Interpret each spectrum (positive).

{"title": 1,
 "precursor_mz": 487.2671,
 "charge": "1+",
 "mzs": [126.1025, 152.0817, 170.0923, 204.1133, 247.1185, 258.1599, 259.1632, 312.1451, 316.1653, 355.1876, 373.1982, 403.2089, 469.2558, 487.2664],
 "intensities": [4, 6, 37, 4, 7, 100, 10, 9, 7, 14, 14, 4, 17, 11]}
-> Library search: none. Formula: undetermined. Fragments with one fitting formula: 170.0923 C7H12N3O2+, 152.0817 C7H10N3O+. Retention 154 s.

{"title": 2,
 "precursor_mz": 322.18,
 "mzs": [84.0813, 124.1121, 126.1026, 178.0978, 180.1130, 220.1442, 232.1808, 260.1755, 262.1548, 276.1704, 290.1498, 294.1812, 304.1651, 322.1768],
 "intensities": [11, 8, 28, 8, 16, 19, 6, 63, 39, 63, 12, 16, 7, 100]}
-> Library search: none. Formula: undetermined. Fragments with one fitting formula: 124.1121 C8H14N+, 84.0813 C5H10N+. Retention 155 s.

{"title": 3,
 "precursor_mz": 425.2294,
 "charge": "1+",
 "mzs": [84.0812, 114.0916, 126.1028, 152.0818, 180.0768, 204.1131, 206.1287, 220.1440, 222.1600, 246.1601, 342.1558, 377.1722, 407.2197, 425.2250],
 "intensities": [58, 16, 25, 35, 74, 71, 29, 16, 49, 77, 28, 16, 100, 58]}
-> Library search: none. Formula: undetermined. Fragments with one fitting formula: 152.0818 C7H10N3O+, 114.0916 C6H12NO+, 84.0812 C5H10N+. Retention 155 s.

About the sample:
Source: Euphorbiaceae
Mass spectrometer: Q-Exactive Plus
Preparation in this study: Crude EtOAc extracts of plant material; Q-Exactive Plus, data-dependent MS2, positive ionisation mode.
Setting: New Caledonia
Material: plant crude extract
Method: Q-Exactive Plus, ddMS2, positive mode
Extract: ethyl acetate
Data set: New Caledonian Euphorbiaceae part1
MassIVE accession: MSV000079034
